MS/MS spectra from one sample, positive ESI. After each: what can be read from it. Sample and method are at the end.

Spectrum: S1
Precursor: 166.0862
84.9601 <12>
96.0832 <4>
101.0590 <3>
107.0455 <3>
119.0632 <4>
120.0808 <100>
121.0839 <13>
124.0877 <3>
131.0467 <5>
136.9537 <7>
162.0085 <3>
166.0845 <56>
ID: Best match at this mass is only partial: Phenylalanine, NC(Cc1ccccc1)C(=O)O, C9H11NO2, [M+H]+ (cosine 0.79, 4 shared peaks). Formula candidates: C9H12NO2+ (31% of fragment height). If right, neutral C9H11NO2, [M+H]+. Precursor loses CH2O2 to 120.0808. By mass alone: 120.0808 C8H10N+. Possible markers: 120.0808 (phenylalanine immonium). tR 34 s.

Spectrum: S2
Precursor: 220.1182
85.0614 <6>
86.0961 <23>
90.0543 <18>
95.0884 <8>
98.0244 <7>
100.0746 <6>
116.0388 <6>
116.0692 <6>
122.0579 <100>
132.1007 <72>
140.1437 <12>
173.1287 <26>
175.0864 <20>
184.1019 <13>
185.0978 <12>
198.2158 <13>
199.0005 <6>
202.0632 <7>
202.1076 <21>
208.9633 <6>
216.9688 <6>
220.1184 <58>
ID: Ion C9H18NO5+, likely [M+H]+ of C9H17NO5; structure open. tR 35 s.

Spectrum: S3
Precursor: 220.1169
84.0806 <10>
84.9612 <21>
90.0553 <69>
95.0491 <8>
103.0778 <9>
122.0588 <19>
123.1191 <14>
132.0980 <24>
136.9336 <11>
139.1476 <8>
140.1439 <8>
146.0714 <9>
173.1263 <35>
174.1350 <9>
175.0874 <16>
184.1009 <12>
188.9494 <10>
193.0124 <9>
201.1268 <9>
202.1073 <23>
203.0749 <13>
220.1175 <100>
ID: Ion formula C9H18NO5+; adduct and structure open. This scan alone may not settle the call. tR 36 s.

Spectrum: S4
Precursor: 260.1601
83.0608 <7> = C4H7N2+ (loss of C7H15NO4)
84.0456 <31>
84.0651 <9>
86.0949 <24>
98.9769 <8>
103.0388 <9> = C4H7O3+ (loss of C7H15N3O)
110.0668 <8>
129.0594 <7>
130.0643 <7> = C9H8N+ (loss of C2H14N2O4)
132.1023 <17> = C6H14NO2+ (loss of C5H8N2O2)
141.0039 <9>
147.1099 <7>
174.9899 <7>
196.1436 <26> = C10H18N3O+ (loss of CH2O2 + H2O)
197.1260 <37>
209.1508 <7>
227.0304 <10>
241.1575 <6>
241.9985 <11>
242.1507 <78> = C11H20N3O3+ (loss of H2O)
243.1343 <100> = C11H19N2O4+ (loss of NH3)
244.1384 <11>
ID: Ion C11H22N3O4+, likely [M+H]+ of C11H21N3O4; structure open. Class: Carboxylic acids and derivatives. This scan alone may not settle the call. tR 36 s.

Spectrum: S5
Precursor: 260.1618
84.0456 <9>
86.0951 <5>
101.0685 <5>
132.0430 <5>
132.1027 <21> = C6H14NO2+ (loss of C5H8N2O2)
137.0479 <5>
143.1141 <7>
144.1240 <6>
171.1113 <5>
188.0355 <7>
196.1364 <5>
197.1290 <21> = C10H17N2O2+ (loss of CH5NO2)
198.1055 <5>
214.0731 <6>
222.1075 <10>
226.0077 <5>
227.1190 <5>
236.9256 <7>
242.1500 <68> = C11H20N3O3+ (loss of H2O)
243.1353 <100>
244.1384 <8>
260.1588 <19> = C11H22N3O4+ (precursor)
ID: Ion C11H22N3O4+, likely [M+H]+ of C11H21N3O4; structure open. This scan alone may not settle the call. tR 38 s.

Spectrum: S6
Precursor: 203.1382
74.9768 <5>
83.0860 <4> = C6H11+ (loss of C3H8N2O3)
83.9753 <5>
86.0970 <18> = C5H12N+ (loss of C4H7NO3)
109.1048 <5>
115.0582 <4>
122.0766 <4>
132.1014 <100> = C6H14NO2+ (loss of C3H5NO)
135.0078 <5>
143.0527 <6>
152.9892 <6>
157.1331 <26> = C8H17N2O+ (loss of CH2O2)
158.9881 <6>
163.0711 <4>
164.0588 <6>
176.9321 <8>
178.9340 <4>
179.1133 <5>
186.1078 <4>
192.0917 <6>
195.0737 <5>
203.1391 <89> = C9H19N2O3+ (precursor)
ID: Ion formula probably C9H19N2O3+. Class: Carboxylic acids and derivatives. tR 39 s.
Candidates for C9H18N2O3 [M+H]+, with the chance of each: Ala-Ile, CCC(C)C(NC(=O)C(C)N)C(=O)O, p=21% | Ala-Leu, CC(C)CC(NC(=O)C(C)N)C(=O)O, p=14% | none of these, p=65%

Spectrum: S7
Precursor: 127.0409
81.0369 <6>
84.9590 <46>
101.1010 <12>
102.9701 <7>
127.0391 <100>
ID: Reads as inorganic or metal-containing ion. This scan alone may not settle the call. tR 39 s.

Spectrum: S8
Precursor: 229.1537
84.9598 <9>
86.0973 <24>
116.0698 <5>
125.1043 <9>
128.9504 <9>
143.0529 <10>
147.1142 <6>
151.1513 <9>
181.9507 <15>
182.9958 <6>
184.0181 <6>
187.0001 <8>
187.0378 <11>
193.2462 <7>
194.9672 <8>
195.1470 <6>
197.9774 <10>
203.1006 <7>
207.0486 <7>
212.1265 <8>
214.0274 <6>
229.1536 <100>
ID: Ion formula C11H21N2O3+; adduct and structure open. This scan alone may not settle the call. tR 43 s.

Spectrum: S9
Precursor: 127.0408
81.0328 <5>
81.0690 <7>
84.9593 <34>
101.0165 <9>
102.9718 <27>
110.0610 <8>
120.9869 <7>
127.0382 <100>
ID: Reads as inorganic or metal-containing ion. tR 45 s.

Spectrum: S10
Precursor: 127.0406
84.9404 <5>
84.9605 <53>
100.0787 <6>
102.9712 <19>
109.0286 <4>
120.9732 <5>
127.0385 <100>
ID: Reads as inorganic or metal-containing ion. tR 48 s.

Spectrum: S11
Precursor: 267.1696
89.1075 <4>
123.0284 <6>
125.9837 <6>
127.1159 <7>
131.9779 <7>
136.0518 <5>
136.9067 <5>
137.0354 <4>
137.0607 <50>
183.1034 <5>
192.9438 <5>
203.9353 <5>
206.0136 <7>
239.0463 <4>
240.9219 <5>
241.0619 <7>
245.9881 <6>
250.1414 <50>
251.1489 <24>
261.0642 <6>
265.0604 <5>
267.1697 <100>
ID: Ion formula probably C14H23N2O3+. This scan alone may not settle the call. tR 53 s.

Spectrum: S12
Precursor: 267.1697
100.0768 <4>
109.9650 <2>
112.1007 <2>
137.0595 <38> = C8H9O2+ (loss of C6H14N2O)
138.0455 <3>
138.0638 <4>
147.0010 <3>
151.0821 <3>
154.0231 <2>
172.0628 <3>
179.0672 <7>
180.0732 <4>
194.9522 <2>
197.9771 <2>
205.0245 <3>
210.0099 <2>
215.0639 <3>
216.9965 <3>
221.0482 <2>
241.0600 <3>
250.1426 <36> = C14H20NO3+ (loss of NH3)
267.1701 <100> = C14H23N2O3+ (precursor)
ID: [M+H]+ of C14H22N2O3; best candidate, uncertain: COc1cc(CCC(=O)NCCCCN)ccc1O. Class: Phenols. tR 55 s.
Candidates for C14H22N2O3 [M+H]+, with the chance of each: COc1cc(CCC(=O)NCCCCN)ccc1O, p=63% | none of these, p=37%

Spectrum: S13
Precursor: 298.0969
97.0288 <5> = C5H5O2+
132.9577 <6>
136.0623 <100> = C5H6N5+ (loss of C6H10O3S)
137.0647 <8>
145.0291 <5>
163.0166 <6> = C4H7N2O3S+ (loss of C7H9N3)
163.0390 <7>
164.0954 <8>
181.1212 <7>
190.8607 <7>
194.9111 <6>
216.1018 <8>
219.0341 <8> = C9H7N4OS+ (loss of C2H9NO2)
229.0600 <7>
236.1269 <19> = C11H16N4O2+•
238.1546 <5>
239.1740 <6>
240.2544 <7>
255.9587 <7>
257.9788 <5>
272.9412 <6>
296.1438 <10>
ID: Ion C11H16N5O3S+, likely [M+H]+ of C11H15N5O3S; structure open. tR 60 s.
Candidates for C11H15N5O3S [M+H]+, with the chance of each: 5'-methylthioadenosine, CSCC1OC(n2cnc3c(N)ncnc32)C(O)C1O, p=26% | CC1(n2cnc3c(N)ncnc32)OC(CO)C(O)C1S, p=3% | none of these, p=71%

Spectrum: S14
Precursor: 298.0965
123.0823 <4>
136.0619 <100> = C5H6N5+ (loss of C6H10O3S)
145.0320 <7> = C6H9O2S+ (loss of C5H7N5O)
150.8985 <3>
158.9934 <4>
163.0361 <9>
168.9274 <4>
178.1304 <4>
183.1243 <4>
203.0601 <4> = C6H11N4O2S+ (loss of C5H5NO)
207.0262 <6>
212.0358 <4>
236.1326 <11>
238.9694 <4>
251.0403 <4>
254.9274 <4>
257.2493 <6>
258.2483 <6>
259.7764 <7>
260.0128 <4>
293.8465 <4>
298.0955 <23> = C11H16N5O3S+ (precursor)
ID: [M+H]+ of C11H15N5O3S; best candidate, uncertain: 5'-methylthioadenosine, CSCC1OC(n2cnc3c(N)ncnc32)C(O)C1O. Class: 5'-deoxyribonucleosides. tR 61 s.
Candidates for C11H15N5O3S [M+H]+, with the chance of each: 5'-methylthioadenosine, CSCC1OC(n2cnc3c(N)ncnc32)C(O)C1O, p=56% | CSC1C(O)C(CO)OC1n1cnc2c(N)ncnc21, p=3% | none of these, p=41%

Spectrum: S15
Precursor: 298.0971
119.0345 <5> = C5H3N4+ (loss of C6H13NO3S)
136.0629 <100> = C7H8N2O+•
137.0656 <13>
149.0190 <3>
163.0422 <6> = C6H11O3S+ (loss of C5H5N5)
171.1009 <4>
216.0082 <3>
236.1359 <4>
247.0846 <3>
283.0736 <3>
298.0977 <23> = C11H16N5O3S+ (precursor)
ID: [M+H]+ of C11H15N5O3S; best candidate, uncertain: 5'-methylthioadenosine, CSCC1OC(n2cnc3c(N)ncnc32)C(O)C1O. This scan alone may not settle the call. tR 63 s.
Candidates for C11H15N5O3S [M+H]+, with the chance of each: 5'-methylthioadenosine, CSCC1OC(n2cnc3c(N)ncnc32)C(O)C1O, p=52% | CSC1C(O)C(CO)OC1n1cnc2c(N)ncnc21, p=12% | CC1(n2cnc3c(N)ncnc32)OC(CO)C(O)C1S, p=5% | none of these, p=31%

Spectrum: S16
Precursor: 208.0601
108.0469 <3>
119.1207 <5>
138.0509 <3>
143.9965 <5>
144.0469 <6>
162.0546 <100> = C9H8NO2+ (loss of CH2O2)
163.0554 <6>
183.0374 <5>
190.0502 <27> = C10H8NO3+ (loss of H2O)
191.0519 <4>
195.0458 <4>
195.1205 <3>
208.0565 <20>
ID: Ion C10H10NO4+, likely [M+H]+ of C10H9NO4; structure open. This scan alone may not settle the call. tR 88 s.
Candidates for C10H9NO4 [M+H]+, with the chance of each: 2-(6-hydroxy-2-oxo-1,3-dihydroindol-3-yl)acetic acid, O=C(O)CC1C(=O)Nc2cc(O)ccc21, p=15% | 2-(5-hydroxy-2-oxo-1,3-dihydroindol-3-yl)acetic acid, O=C(O)CC1C(=O)Nc2ccc(O)cc21 (in silico), p=6% | none of these, p=79%

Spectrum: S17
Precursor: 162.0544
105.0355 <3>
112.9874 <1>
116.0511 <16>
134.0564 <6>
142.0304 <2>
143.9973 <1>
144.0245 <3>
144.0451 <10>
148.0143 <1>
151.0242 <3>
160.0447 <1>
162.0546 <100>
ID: Ion formula C9H8NO2+; adduct and structure open. This scan alone may not settle the call. tR 90 s.

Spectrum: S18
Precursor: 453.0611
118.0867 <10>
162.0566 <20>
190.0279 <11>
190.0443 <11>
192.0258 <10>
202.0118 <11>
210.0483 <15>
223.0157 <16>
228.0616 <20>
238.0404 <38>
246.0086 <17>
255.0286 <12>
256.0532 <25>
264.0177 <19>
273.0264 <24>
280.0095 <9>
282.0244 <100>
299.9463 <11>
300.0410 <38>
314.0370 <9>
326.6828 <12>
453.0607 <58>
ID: By mass alone: 118.0867 C5H12NO2+. tR 91 s.

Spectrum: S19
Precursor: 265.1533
81.0692 <9> = C6H9+ (loss of C8H12N2O3)
88.0392 <6> = C3H6NO2+ (loss of C11H15NO)
105.0730 <10>
120.0816 <100> = C8H10N+ (loss of C6H11NO3)
121.0853 <9>
157.0160 <6>
161.1317 <5> = C12H17+ (loss of C2H4N2O3)
162.0543 <6> = C9H8NO2+ (loss of C5H13NO)
191.0213 <14>
192.0338 <7>
202.0155 <8>
210.0991 <7>
219.1361 <6>
220.0278 <10>
223.1410 <9>
223.9640 <7>
225.9717 <7>
232.1154 <6>
236.0268 <9>
238.0454 <6>
245.9958 <9>
256.0513 <29>
ID: Ion C14H21N2O3+, likely [M+H]+ of C14H20N2O3; structure open. This scan alone may not settle the call. tR 96 s.
Candidates for C14H20N2O3 [M+H]+, with the chance of each: Phenylalanylvaline, CC(C)C(NC(=O)C(N)Cc1ccccc1)C(=O)O, p=17% | none of these, p=83%

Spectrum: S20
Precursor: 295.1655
84.0782 <6>
120.0529 <4>
120.0810 <4> = C8H10N+ (loss of C7H13NO4)
122.0700 <5>
136.0428 <4>
136.0756 <100> = C8H10NO+ (loss of C7H13NO3)
137.0801 <19>
138.0827 <5>
147.1105 <4>
150.0780 <8>
151.0779 <4>
155.0191 <4>
195.0218 <5>
204.1366 <6>
211.9918 <6>
250.1466 <7>
263.9900 <4>
264.9883 <4>
267.0307 <4>
267.0791 <6>
288.9175 <9>
295.1645 <24> = C15H23N2O4+ (precursor)
ID: Tentatively H-Tyr-Leu-OH, CC(C)CC(NC(=O)C(N)Cc1ccc(O)cc1)C(=O)O or a related isomer (C15H22N2O4, [M+H]+). Class: Carboxylic acids and derivatives. tR 111 s.

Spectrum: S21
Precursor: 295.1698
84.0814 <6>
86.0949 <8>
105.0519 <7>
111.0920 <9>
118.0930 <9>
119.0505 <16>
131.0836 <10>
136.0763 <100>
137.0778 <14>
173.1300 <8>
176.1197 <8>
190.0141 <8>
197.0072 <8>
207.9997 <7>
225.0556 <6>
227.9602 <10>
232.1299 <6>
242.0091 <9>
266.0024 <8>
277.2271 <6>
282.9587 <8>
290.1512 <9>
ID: By mass alone: 111.0920 C6H11N2+, 84.0814 C5H10N+. tR 115 s.

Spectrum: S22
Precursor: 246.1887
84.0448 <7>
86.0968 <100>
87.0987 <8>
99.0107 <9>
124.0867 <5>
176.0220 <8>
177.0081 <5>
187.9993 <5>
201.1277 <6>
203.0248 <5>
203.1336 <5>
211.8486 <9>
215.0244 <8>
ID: Formula candidates: C13H28NOS+ (36% of fragment height). By mass alone: 86.0968 C5H12N+. Possible markers: 86.0968 (leucine or isoleucine immonium). tR 117 s.

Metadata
Organism: Homo sapiens
Instrument: impact
Study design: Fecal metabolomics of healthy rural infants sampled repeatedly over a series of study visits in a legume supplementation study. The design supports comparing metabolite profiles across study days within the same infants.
Clinical group: healthy
Extract: ethanol-water (9:1)
Material: feces
Time: day 12
Method: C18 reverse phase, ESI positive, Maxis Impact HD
Study: Malawi Legume Study
